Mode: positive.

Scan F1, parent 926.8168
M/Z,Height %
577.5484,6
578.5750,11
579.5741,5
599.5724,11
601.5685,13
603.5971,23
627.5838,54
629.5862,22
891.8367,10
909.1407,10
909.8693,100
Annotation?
Ion formula C59H108NO6+; adduct and structure open. This scan alone may not settle the call. Eluted at 27.8 min.

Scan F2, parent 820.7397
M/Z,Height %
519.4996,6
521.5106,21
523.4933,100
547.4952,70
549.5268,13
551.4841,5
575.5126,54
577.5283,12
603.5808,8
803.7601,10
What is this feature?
Ion formula C51H98NO6+; adduct and structure open. Eluted at 27.3 min.

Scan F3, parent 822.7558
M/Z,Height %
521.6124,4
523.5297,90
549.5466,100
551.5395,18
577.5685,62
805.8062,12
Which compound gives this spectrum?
Ion formula C51H100NO6+; adduct and structure open. This scan alone may not settle the call. Eluted at 27.7 min.

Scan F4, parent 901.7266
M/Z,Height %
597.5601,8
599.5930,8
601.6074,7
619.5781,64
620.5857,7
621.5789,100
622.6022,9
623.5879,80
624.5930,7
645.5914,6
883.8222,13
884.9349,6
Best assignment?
Likely formula C57H98O6 ([M+Na]+, ion C57H98NaO6+). This scan alone may not settle the call. Eluted at 27.0 min.
Assigned peaks: 621.5789 C38H78NaO4+ | 619.5781 C42H76NaO+

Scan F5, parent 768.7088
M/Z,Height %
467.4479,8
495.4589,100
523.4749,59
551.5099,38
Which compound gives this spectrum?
Ion formula C47H94NO6+; adduct and structure open. Eluted at 27.1 min.

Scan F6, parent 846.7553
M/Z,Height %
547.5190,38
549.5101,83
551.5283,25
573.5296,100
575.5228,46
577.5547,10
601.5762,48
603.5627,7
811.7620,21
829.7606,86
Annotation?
Ion formula C53H100NO6+; adduct and structure open. This scan alone may not settle the call. Eluted at 27.3 min.

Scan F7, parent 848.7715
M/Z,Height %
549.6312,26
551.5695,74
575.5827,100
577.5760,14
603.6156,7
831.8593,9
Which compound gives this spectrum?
Ion formula C53H102NO6+; adduct and structure open. This scan alone may not settle the call. Eluted at 27.8 min.

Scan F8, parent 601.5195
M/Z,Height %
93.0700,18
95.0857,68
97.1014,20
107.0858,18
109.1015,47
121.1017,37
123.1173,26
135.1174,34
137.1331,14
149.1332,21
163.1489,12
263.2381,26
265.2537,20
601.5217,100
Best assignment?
Ion formula probably C39H69O4+. Eluted at 27.7 min.
Assigned peaks: 601.5217 precursor | 265.2537 C18H33O+ | 263.2381 C18H31O+ | 163.1489 C12H19+ | 149.1332 C11H17+ | 137.1331 C10H17+ | 135.1174 C10H15+ | 123.1173 C9H15+ | 121.1017 C9H13+ | 109.1015 C8H13+ | 107.0858 C8H11+ | 97.1014 C7H13+ | 95.0857 C7H11+ | 93.0700 C7H9+

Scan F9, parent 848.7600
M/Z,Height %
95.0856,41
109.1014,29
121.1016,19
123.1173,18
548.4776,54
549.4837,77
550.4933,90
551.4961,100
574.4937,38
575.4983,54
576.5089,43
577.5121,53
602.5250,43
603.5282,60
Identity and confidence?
Ion formula C53H100NO6+; adduct and structure open. What was isolated is the M+2 isotope of that ion. Eluted at 27.2 min.

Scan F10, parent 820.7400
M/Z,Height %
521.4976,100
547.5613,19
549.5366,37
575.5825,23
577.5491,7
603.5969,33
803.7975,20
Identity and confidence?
Ion formula probably C51H98NO6+. Eluted at 27.1 min.

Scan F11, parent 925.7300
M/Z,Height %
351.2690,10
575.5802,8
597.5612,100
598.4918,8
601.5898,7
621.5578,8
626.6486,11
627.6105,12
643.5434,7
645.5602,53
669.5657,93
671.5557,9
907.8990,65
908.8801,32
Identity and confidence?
Likely formula C59H98O6 ([M+Na]+, ion C59H98NaO6+). This scan alone may not settle the call. Eluted at 27.0 min.
Assigned peaks: 669.5657 C47H73O2+ | 643.5434 C43H72NaO2+ | 627.6105 C43H79O2+ | 621.5578 C41H74NaO2+ | 601.5898 C39H78NaO2+ | 575.5802 C39H75O2+ | 351.2690 C25H35O+

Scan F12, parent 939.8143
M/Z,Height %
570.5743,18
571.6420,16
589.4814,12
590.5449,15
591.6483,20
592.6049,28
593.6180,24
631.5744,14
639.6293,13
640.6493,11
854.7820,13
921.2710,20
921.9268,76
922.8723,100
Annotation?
Ion formula probably C59H107N2O6+. This ion alone may not settle the call. Eluted at 27.6 min.

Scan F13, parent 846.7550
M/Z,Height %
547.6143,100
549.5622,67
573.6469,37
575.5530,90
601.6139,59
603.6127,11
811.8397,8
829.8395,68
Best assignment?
Ion formula probably C53H100NO6+. This scan alone may not settle the call. Eluted at 27.2 min.

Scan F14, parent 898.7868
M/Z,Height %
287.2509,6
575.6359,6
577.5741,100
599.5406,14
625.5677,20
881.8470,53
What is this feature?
Ion formula probably C57H104NO6+. Eluted at 27.6 min.
Assigned peaks: 599.5406 C40H71O3+ | 577.5741 C42H73+

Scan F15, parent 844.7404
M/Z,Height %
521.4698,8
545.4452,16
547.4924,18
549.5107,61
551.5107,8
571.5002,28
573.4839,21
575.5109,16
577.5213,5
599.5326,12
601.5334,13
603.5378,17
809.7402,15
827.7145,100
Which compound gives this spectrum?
Ion formula C53H98NO6+; adduct and structure open. This scan alone may not settle the call. Eluted at 27.0 min.
Assigned peaks: 827.7145 C53H95O6+ (loss of NH3) | 603.5378 C39H71O4+ | 577.5213 C37H69O4+ | 571.5002 C37H65NO3+• | 545.4452 C34H59NO4+•

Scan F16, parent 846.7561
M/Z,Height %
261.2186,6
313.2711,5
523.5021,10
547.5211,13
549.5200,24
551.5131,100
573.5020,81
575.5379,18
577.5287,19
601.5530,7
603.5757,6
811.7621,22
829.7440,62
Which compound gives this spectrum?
Ion formula C53H100NO6+; adduct and structure open. This scan alone may not settle the call. Eluted at 27.5 min.

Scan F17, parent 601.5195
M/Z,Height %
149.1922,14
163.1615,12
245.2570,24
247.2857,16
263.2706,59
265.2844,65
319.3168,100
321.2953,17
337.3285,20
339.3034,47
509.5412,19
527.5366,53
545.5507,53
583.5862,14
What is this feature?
Ion formula probably C39H69O4+. This scan alone may not settle the call. Eluted at 27.7 min.

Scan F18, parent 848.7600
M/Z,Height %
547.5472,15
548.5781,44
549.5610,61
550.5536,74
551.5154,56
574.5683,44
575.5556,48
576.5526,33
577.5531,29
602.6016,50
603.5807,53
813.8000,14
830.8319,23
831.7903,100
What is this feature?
Ion formula C53H100NO6+; adduct and structure open. What was isolated is the M+2 isotope of that ion. Eluted at 27.2 min.

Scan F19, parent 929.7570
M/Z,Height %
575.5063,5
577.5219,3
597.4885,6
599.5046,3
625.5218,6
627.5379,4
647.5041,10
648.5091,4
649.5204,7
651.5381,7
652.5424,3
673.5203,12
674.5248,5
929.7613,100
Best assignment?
Ion formula probably C59H102NaO6+. Eluted at 27.5 min.
Assigned peaks: 929.7613 precursor | 673.5203 C43H70NaO4+ | 651.5381 C43H71O4+ | 627.5379 C41H71O4+ | 625.5218 C41H69O4+ | 577.5219 C37H69O4+ | 575.5063 C37H67O4+

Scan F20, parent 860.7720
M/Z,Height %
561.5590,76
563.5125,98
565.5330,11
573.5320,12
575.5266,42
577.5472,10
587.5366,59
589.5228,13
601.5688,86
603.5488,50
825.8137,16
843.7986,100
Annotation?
Ion formula probably C54H102NO6+. This scan alone may not settle the call. Eluted at 27.6 min.

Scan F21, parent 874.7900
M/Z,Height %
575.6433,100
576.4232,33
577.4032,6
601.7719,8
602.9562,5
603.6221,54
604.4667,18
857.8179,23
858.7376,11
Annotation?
Ion formula probably C55H104NO6+. This scan alone may not settle the call. Much of the strong signal is not assigned to this ion. Eluted at 27.6 min.

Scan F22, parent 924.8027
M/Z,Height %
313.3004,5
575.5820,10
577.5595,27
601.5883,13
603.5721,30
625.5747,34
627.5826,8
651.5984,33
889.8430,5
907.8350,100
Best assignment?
Ion formula C59H106NO6+; adduct and structure open. This scan alone may not settle the call. Eluted at 27.6 min.

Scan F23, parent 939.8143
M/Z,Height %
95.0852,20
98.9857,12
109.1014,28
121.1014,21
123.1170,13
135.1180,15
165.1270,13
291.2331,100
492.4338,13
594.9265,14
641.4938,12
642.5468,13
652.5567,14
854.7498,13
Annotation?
Ion formula probably C59H107N2O6+. This ion alone may not settle the call. Eluted at 27.6 min.
Assigned peaks: 854.7498 C54H98N2O5+• | 652.5567 C42H72N2O3+• | 642.5468 C41H72NO4+ | 492.4338 C35H56O+• | 291.2331 C19H31O2+ | 165.1270 C11H17O+ | 135.1180 C10H15+ | 123.1170 C9H15+ | 121.1014 C9H13+ | 109.1014 C8H13+ | 95.0852 C7H11+

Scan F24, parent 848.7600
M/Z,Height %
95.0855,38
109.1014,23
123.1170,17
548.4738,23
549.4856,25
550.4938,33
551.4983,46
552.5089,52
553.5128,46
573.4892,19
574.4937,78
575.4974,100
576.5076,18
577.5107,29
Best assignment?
Ion formula C53H100NO6+; adduct and structure open. What was isolated is the M+2 isotope of that ion. Eluted at 27.4 min.

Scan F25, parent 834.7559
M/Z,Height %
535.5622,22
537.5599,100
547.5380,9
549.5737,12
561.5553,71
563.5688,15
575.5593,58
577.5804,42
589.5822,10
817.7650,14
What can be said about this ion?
Ion formula probably C52H100NO6+. Eluted at 27.6 min.

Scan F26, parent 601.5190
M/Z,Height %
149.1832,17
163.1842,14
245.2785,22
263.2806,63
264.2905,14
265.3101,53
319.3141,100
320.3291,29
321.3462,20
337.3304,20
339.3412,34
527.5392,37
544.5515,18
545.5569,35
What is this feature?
Ion formula probably C39H69O4+. This scan alone may not settle the call. Eluted at 27.3 min.

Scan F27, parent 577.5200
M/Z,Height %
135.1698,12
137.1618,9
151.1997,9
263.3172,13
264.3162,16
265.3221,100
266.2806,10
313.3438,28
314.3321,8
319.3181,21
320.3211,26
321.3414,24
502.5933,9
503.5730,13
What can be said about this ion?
Ion formula C37H69O4+; adduct and structure open. This scan alone may not settle the call. Eluted at 27.7 min.

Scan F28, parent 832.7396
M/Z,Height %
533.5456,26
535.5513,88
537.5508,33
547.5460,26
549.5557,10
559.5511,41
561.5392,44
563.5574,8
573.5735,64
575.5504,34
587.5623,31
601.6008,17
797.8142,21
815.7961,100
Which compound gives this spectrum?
Ion formula probably C52H98NO6+. Eluted at 27.0 min.

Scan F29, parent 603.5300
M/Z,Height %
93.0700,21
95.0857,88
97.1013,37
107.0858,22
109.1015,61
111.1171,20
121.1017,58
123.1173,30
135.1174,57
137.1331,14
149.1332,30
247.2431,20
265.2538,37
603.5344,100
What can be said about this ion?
Low-mass fragments fit 149.1332 C11H17+, 137.1331 C10H17+, 135.1174 C10H15+, 123.1173 C9H15+, 121.1017 C9H13+, 111.1171 C8H15+, 109.1015 C8H13+, 107.0858 C8H11+, 97.1013 C7H13+, 95.0857 C7H11+, 93.0700 C7H9+. Tentative formulas, best first: C34H71N2O6+, score 0.25. Eluted at 27.8 min.

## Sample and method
MS platform: LTQ Velos ETD
Run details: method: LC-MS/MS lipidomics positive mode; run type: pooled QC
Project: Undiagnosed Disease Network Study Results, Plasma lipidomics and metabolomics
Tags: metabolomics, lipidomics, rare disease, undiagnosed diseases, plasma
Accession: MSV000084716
